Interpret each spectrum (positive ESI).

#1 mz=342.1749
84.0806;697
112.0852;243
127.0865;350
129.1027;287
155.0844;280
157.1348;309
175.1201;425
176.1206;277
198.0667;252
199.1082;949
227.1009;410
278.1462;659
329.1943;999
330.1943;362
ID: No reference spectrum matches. No formula scored well. By mass alone: 129.1027 C6H13N2O+, 84.0806 C5H10N+. Commonly read as 84.0806 (lysine or pipecolate immonium), though other structures fit. Observed at 1.1 min.

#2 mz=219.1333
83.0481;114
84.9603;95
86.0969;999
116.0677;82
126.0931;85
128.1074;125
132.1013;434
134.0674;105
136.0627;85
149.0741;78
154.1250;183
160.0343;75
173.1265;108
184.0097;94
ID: C9H19N2O4+; most likely C9H18N2O4 as [M+H]+. No structure assigned. Likely class: Carboxylic acids and derivatives. Confidence 0.72. Observed at 1.1 min.
Possible structures for C9H18N2O4 [M+H]+ (probability): Serylleucine, CC(C)CC(NC(=O)C(N)CO)C(=O)O (16%) | something else (84%)

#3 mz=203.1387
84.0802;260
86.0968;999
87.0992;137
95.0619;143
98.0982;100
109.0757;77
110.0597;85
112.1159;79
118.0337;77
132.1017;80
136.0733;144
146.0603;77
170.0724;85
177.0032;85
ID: C9H19N2O3+; most likely C9H18N2O3 as [M+H]+. No structure assigned. Likely class: Carboxylic acids and derivatives. Confidence 0.76. Observed at 1.1 min.

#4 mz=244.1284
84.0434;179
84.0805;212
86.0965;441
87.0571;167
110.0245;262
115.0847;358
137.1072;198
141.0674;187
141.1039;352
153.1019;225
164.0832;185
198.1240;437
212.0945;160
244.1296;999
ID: Tentative composition C10H18N3O4+. A better scan would help confirm this. Observed at 1.2 min.

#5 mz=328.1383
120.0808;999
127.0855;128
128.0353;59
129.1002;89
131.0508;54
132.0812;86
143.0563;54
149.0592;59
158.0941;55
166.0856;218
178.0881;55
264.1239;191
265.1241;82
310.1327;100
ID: Tentative composition C15H22NO7+. Likely class: Carboxylic acids and derivatives. Confidence 0.64. Observed at 1.2 min.

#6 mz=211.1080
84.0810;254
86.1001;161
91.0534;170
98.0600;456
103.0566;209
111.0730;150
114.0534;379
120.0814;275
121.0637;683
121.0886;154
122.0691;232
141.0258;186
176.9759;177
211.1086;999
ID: Tentative composition C10H15N2O3+. A better scan would help confirm this. Observed at 1.2 min.

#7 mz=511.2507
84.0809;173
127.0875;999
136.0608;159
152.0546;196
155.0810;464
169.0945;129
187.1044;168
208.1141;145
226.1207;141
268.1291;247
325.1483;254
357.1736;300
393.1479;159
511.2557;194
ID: Tentatively CC(NC(=O)C1CCCN1C(=O)CNC(=O)C1CC(O)CN1C(=O)C1CCCN1C(=O)CN)C(=O)O or a related isomer (C22H34N6O8, [M+H]+). A better scan would help confirm this. Confidence 0.51. Observed at 1.2 min.
Possible structures for C22H34N6O8 [M+H]+ (probability): CC(NC(=O)C1CCCN1C(=O)CNC(=O)C1CC(O)CN1C(=O)C1CCCN1C(=O)CN)C(=O)O (36%) | something else (64%)

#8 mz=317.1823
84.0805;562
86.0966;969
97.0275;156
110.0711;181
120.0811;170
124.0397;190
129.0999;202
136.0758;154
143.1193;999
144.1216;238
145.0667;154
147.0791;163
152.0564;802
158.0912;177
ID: C13H25N4O5+; most likely C13H24N4O5 as [M+H]+. No structure assigned. A better scan would help confirm this. Confidence 0.88. Observed at 1.2 min.
Possible structures for C13H24N4O5 [M+H]+ (probability): Gly-Leu-Gln, CC(C)CC(NC(=O)CN)C(=O)NC(CCC(N)=O)C(=O)O (14%) | Gly-Ile-Gln, CCC(C)C(NC(=O)CN)C(=O)NC(CCC(N)=O)C(=O)O (10%) | something else (76%)

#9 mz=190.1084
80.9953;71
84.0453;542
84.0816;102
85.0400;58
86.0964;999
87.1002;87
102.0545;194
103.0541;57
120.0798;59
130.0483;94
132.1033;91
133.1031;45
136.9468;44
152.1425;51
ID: The ion is C8H16NO4+. Likely class: Carboxylic acids and derivatives. A better scan would help confirm this. Confidence 0.98. Observed at 1.2 min.

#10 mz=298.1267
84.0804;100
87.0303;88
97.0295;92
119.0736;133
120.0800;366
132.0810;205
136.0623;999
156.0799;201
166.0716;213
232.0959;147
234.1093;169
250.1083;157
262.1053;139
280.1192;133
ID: C14H20NO6+; most likely C14H19NO6 as [M+H]+. No structure assigned. A better scan would help confirm this. Confidence 0.85. Observed at 1.3 min.
Possible structures for C14H19NO6 [M+H]+ (probability): O=C(O)C(Cc1ccccc1)NCC(=O)C(O)C(O)CO (14%) | O=C(O)C(Cc1ccccc1)NCC1(O)OCC(O)C1O (11%) | something else (75%)

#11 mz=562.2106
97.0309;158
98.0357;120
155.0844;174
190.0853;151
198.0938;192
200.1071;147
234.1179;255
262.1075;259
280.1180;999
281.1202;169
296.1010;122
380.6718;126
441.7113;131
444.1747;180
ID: Tentative composition C24H36NO14+. A better scan would help confirm this. Observed at 1.3 min.

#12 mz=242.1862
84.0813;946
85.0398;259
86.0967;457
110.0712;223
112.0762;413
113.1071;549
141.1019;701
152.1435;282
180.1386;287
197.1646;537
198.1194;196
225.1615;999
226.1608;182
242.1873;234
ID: C12H24N3O2+; most likely C12H23N3O2 as [M+H]+. No structure assigned. Likely class: Carboxylic acids and derivatives. Confidence 0.84. Observed at 1.3 min.
Possible structures for C12H23N3O2 [M+H]+ (probability): 3-(4-aminobutyl)-6-(2-methylpropyl)piperazine-2,5-dione, CC(C)CC1NC(=O)C(CCCCN)NC1=O (27%) | 3-(4-aminobutyl)-6-[(2S)-butan-2-yl]piperazine-2,5-dione, CCC(C)C1NC(=O)C(CCCCN)NC1=O (in silico) (8%) | something else (65%)

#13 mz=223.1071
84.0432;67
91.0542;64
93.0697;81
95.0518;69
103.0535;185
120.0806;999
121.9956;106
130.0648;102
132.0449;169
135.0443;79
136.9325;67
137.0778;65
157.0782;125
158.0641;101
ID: C11H15N2O3+; most likely C11H14N2O3 as [M+H]+. No structure assigned. Likely class: Carboxylic acids and derivatives. Confidence 0.82. Observed at 1.3 min.

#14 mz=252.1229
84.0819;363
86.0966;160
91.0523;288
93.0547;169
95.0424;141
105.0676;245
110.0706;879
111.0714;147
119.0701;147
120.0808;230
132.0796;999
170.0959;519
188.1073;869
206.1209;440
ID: Tentative composition C13H18NO4+. Observed at 1.3 min.

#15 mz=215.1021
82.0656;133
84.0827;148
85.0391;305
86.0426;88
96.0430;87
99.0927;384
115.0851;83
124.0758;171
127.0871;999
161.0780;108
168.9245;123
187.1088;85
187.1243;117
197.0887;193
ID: Tentative composition C9H15N2O4+. Confidence 0.76. Observed at 1.4 min.

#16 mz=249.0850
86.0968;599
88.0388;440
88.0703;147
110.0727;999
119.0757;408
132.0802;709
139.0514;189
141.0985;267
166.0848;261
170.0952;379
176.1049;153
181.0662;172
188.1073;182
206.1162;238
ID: Tentative composition C10H14N2NaO4+. Confidence 0.66. Observed at 1.4 min.
Possible structures for C10H14N2O4 [M+Na]+ (probability): Carbidopa, CC(Cc1ccc(O)c(O)c1)(NN)C(=O)O (26%) | Porphobilinogen, NCc1[nH]cc(CCC(=O)O)c1CC(=O)O (4%) | something else (70%)

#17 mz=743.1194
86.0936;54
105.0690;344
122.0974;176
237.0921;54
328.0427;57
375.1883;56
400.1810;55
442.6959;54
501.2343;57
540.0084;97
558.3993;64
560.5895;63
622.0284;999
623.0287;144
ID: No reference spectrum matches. No formula scored well. By mass alone: 122.0974 C8H12N+, 105.0690 C8H9+. Observed at 1.4 min.

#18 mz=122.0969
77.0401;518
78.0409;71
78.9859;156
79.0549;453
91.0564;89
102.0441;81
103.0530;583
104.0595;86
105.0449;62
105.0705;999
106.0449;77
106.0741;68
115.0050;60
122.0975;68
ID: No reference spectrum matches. No formula scored well. Neutral losses: NH3 to 105.0705, C2H7N to 77.0401. By mass alone: 105.0705 C8H9+, 79.0549 C6H7+. Observed at 1.4 min.

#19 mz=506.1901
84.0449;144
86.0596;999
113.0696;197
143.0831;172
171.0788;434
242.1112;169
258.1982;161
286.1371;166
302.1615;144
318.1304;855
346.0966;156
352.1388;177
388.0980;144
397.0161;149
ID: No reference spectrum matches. No formula scored well. By mass alone: 86.0596 C4H8NO+, 84.0449 C4H6NO+. Observed at 1.4 min.

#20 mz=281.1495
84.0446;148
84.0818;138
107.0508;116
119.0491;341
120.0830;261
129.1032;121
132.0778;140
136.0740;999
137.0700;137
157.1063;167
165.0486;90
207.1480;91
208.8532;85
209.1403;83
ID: C14H21N2O4+; most likely C14H20N2O4 as [M+H]+. No structure assigned. Confidence 0.89. Observed at 1.4 min.
Possible structures for C14H20N2O4 [M+H]+ (probability): Tyrosyl-Valine, CC(C)C(NC(=O)C(N)Cc1ccc(O)cc1)C(=O)O (7%) | CCOC(=O)C(Cc1ccc(O)cc1)NC(=O)C(C)N (3%) | something else (90%)

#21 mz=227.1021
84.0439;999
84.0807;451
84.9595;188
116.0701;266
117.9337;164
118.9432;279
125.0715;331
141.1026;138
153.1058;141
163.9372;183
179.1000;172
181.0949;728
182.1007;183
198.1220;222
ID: Tentative composition C10H15N2O4+. Observed at 1.4 min.

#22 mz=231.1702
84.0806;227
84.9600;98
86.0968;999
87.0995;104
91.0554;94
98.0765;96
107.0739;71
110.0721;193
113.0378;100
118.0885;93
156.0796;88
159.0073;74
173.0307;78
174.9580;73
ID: C11H23N2O3+; most likely C11H22N2O3 as [M+H]+. No structure assigned. Likely class: Carboxylic acids and derivatives. Confidence 0.79. Observed at 1.5 min.

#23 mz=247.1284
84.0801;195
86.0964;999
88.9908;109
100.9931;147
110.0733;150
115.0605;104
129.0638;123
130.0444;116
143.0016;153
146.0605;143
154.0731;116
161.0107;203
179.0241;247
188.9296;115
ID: C10H19N2O5+; most likely C10H18N2O5 as [M+H]+. No structure assigned. Likely class: Carboxylic acids and derivatives. A better scan would help confirm this. Confidence 0.73. Observed at 1.5 min.
Possible structures for C10H18N2O5 [M+H]+ (probability): aspartylleucine, CC(C)CC(NC(=O)C(N)CC(=O)O)C(=O)O (13%) | beta-Aspartylleucine, CC(C)CC(NC(=O)CC(N)C(=O)O)C(=O)O (6%) | Asp-Ile, CCC(C)C(NC(=O)C(N)CC(=O)O)C(=O)O (5%) | Leu-Asp, CC(C)CC(N)C(=O)NC(CC(=O)O)C(=O)O (4%) | something else (72%)

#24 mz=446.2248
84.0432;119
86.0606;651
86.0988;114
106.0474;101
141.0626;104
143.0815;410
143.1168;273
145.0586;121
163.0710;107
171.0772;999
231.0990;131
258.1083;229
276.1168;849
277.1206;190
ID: C18H32N5O8+; most likely C18H31N5O8 as [M+H]+. No structure assigned. A better scan would help confirm this. Confidence 0.91. Observed at 1.6 min.
Possible structures for C18H31N5O8 [M+H]+ (probability): CC(C)CC(NC(=O)CN)C(=O)N1CC(O)CC1C(=O)NCC(=O)NC(CO)C(=O)O (in silico) (7%) | CCC(C)C(NC(=O)CN)C(=O)N1CC(O)CC1C(=O)NCC(=O)NC(CO)C(=O)O (in silico) (3%) | something else (90%)

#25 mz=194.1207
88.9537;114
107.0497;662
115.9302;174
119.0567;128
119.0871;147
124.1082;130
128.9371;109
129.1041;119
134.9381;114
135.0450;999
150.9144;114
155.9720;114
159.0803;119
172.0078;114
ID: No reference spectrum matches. No formula scored well. Observed at 1.6 min.

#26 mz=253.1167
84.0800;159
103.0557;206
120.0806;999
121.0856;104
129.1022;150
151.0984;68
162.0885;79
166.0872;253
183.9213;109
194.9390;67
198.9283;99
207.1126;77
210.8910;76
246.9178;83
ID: C12H17N2O4+; most likely C12H16N2O4 as [M+H]+. No structure assigned. A better scan would help confirm this. Confidence 0.83. Observed at 1.6 min.
Possible structures for C12H16N2O4 [M+H]+ (probability): Ser-phe, NC(CO)C(=O)NC(Cc1ccccc1)C(=O)O (6%) | H-Phe-Ser-OH, NC(Cc1ccccc1)C(=O)NC(CO)C(=O)O (5%) | NCC(O)C(=O)NC(Cc1ccccc1)C(=O)O (in silico) (3%) | something else (86%)

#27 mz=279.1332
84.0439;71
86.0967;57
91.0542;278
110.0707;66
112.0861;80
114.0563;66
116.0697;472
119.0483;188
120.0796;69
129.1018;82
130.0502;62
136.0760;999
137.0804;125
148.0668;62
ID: Likely tyrosyl-proline, NC(Cc1ccc(O)cc1)C(=O)N1CCCC1C(=O)O or a close isomer (C14H18N2O4, [M+H]+). Likely class: Carboxylic acids and derivatives. Confidence 0.90. Observed at 1.6 min.
Possible structures for C14H18N2O4 [M+H]+ (probability): tyrosyl-proline, NC(Cc1ccc(O)cc1)C(=O)N1CCCC1C(=O)O (90%) | something else (10%)

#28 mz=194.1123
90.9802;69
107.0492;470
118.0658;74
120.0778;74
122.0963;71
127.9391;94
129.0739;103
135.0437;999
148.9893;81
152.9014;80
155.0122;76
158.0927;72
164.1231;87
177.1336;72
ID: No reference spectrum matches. No formula scored well. Observed at 1.7 min.

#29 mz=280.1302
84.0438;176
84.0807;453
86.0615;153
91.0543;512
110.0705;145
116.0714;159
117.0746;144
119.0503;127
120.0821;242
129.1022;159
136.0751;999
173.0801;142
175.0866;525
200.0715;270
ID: Tentatively asparaginyl-phenylalanine, NC(=O)CC(N)C(=O)NC(Cc1ccccc1)C(=O)O or a related isomer (C13H17N3O4, [M+H]+). A better scan would help confirm this. Confidence 0.54. Observed at 1.7 min.
Possible structures for C13H17N3O4 [M+H]+ (probability): asparaginyl-phenylalanine, NC(=O)CC(N)C(=O)NC(Cc1ccccc1)C(=O)O (54%) | something else (46%)

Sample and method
MS platform: maXis
Preparation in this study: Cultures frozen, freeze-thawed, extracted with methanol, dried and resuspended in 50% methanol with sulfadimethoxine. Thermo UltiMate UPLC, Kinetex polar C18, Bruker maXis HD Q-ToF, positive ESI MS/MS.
Run details: run type: medium control; method: polar C18 reverse phase, positive ESI, maXis Q-ToF; strain: Prevotella disiens DNF00882; time: 72 h anaerobic incubation; extract: methanol; medium: fecal culture medium with bile salts
Dataset: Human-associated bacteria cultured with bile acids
